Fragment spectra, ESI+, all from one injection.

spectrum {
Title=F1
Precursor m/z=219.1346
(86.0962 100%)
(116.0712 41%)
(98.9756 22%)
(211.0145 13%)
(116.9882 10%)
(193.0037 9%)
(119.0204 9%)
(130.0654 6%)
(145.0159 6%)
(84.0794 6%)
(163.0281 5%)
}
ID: Tentative composition C9H19N2O4+. Class: Carboxylic acids and derivatives. (p = 0.85). RT = 0.9 min.
Peak formulas, by exact mass: 86.0962 C5H12N+; 116.0712 C5H10NO2+; 130.0654 C9H8N+ (H11NO4 lost)
Chance of each structure for C9H18N2O4 [M+H]+: 0.09 Serylleucine, CC(C)CC(NC(=O)C(N)CO)C(=O)O; 0.04 isoleucylserine, CCC(C)C(N)C(=O)NC(CO)C(=O)O; 0.87 other

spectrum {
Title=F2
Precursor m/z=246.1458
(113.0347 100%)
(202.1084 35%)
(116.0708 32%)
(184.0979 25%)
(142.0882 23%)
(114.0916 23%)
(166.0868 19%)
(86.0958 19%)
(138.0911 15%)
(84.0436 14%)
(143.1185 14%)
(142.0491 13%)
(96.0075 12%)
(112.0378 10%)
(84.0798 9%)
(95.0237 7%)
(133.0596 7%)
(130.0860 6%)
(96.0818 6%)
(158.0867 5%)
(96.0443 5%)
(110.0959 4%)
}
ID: Small ions: 166.0868 C9H12NO2+, 143.1185 C7H15N2O+, 142.0491 C6H8NO3+, 116.0708 C5H10NO2+, 114.0916 C6H12NO+, 113.0347 C4H5N2O2+, 96.0075 C4H2NO2+, 86.0958 C5H12N+, 84.0436 C4H6NO+. Often a marker: 86.0958 (leucine or isoleucine immonium); isomers are possible. Candidate ion formulas, none certain: C10H20N3O4+ (score 0.33, explains 72%). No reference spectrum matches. RT = 0.9 min

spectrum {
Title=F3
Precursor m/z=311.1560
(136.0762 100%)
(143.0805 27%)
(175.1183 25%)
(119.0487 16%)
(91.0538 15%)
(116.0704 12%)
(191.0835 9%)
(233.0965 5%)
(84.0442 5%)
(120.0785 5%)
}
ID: Small ions: 143.0805 C6H11N2O2+, 136.0762 C8H10NO+, 116.0704 C5H10NO2+, 91.0538 C7H7+, 84.0442 C4H6NO+. Often a marker: 136.0762 (tyrosine immonium); isomers are possible. No confident formula. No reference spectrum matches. RT = 3.1 min

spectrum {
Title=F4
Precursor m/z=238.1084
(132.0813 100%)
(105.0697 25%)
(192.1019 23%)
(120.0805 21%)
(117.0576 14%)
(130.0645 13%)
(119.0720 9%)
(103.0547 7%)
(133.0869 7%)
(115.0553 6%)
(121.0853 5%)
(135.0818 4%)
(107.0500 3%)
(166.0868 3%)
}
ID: [M+H]+ of C12H15NO4; a weak lead is 2-[(2-methoxyacetyl)amino]-3-phenylpropanoic acid, COCC(=O)NC(Cc1ccccc1)C(=O)O or something close to it. Class: Carboxylic acids and derivatives. (p = 0.51). RT = 3.1 min.
Peak formulas, by exact mass: 103.0547 C8H7+; 105.0697 C8H9+; 117.0576 C8H7N+•; 120.0805 C8H10N+; 130.0645 C9H8N+; 132.0813 C9H10N+; 192.1019 C11H14NO2+ (CH2O2 lost)
Chance of each structure for C12H15NO4 [M+H]+: 0.34 2-[(2-methoxyacetyl)amino]-3-phenylpropanoic acid, COCC(=O)NC(Cc1ccccc1)C(=O)O; 0.05 N-lactoyl-phenylalanine, CC(O)C(=O)NC(Cc1ccccc1)C(=O)O; 0.61 other

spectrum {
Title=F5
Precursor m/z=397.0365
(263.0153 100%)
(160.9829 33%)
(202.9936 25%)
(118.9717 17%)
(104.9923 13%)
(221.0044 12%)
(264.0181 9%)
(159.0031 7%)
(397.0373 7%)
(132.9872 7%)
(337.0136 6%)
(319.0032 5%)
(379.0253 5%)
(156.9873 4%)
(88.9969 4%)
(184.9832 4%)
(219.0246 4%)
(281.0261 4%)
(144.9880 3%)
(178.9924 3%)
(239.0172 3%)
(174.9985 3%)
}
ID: Precursor loses C6H8O6 to 221.0044. Candidate ion formulas, none certain: C11H13N2O14+ (score 0.59, explains 90%). If right, neutral C11H12N2O14, [M+H]+. Under C11H13N2O14+: main product ions: 379.0253 C11H11N2O13+, 337.0136 C9H9N2O12+, 319.0032 C9H7N2O11+, 263.0153 C7H7N2O9+, 221.0044 C5H5N2O8+, 219.0246 C6H7N2O7+, 202.9936 C5H3N2O7+, 160.9829 C3HN2O6+, 159.0031 C4H3N2O5+, 156.9873 C4HN2O5+, 132.9872 C2HN2O5+. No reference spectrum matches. RT = 0.7 min

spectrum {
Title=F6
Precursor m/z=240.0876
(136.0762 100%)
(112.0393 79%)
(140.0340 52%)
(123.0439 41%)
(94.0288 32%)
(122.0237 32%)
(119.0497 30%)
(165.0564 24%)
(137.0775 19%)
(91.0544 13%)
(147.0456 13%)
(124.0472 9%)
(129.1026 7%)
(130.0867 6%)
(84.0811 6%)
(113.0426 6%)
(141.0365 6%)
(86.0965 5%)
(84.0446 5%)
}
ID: Tentative composition C11H14NO5+. This spectrum alone may not be enough to confirm it. (p = 0.63). RT = 1.3 min.
Peak formulas, by exact mass: 84.0446 C4H6NO+; 84.0811 C5H10N+; 91.0544 C7H7+; 94.0288 C5H4NO+; 112.0393 C5H6NO2+; 119.0497 C8H7O+; 122.0237 C6H4NO2+; 123.0439 C7H7O2+; 136.0762 C8H10NO+; 140.0340 C6H6NO3+

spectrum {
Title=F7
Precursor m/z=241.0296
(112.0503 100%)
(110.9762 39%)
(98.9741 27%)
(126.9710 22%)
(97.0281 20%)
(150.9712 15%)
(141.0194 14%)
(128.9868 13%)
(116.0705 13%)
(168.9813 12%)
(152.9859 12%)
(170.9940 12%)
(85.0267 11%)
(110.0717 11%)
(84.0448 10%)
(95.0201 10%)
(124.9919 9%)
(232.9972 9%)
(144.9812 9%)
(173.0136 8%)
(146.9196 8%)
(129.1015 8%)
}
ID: Small ions: 84.0448 C4H6NO+. No confident formula. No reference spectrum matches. RT = 0.9 min

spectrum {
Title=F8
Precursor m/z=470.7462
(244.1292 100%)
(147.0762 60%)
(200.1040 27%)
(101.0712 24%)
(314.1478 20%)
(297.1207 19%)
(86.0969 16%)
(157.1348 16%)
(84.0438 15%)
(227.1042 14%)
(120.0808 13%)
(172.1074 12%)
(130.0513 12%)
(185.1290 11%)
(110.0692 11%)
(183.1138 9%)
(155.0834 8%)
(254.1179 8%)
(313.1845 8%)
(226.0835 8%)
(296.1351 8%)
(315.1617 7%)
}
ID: Small ions: 172.1074 C7H14N3O2+, 147.0762 C5H11N2O3+, 120.0808 C8H10N+, 101.0712 C4H9N2O+, 86.0969 C5H12N+, 84.0438 C4H6NO+. Often a marker: 86.0969 (leucine or isoleucine immonium); isomers are possible. No confident formula. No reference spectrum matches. RT = 3.2 min

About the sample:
Organism or sample type: Kyphosus hawaiiensis
Acquired on: maXis
Preparation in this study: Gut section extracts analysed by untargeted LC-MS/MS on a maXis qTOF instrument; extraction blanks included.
Material: gut (foregut or midgut)
Treatment: Sargassum diet
Setting: farmed
Dataset: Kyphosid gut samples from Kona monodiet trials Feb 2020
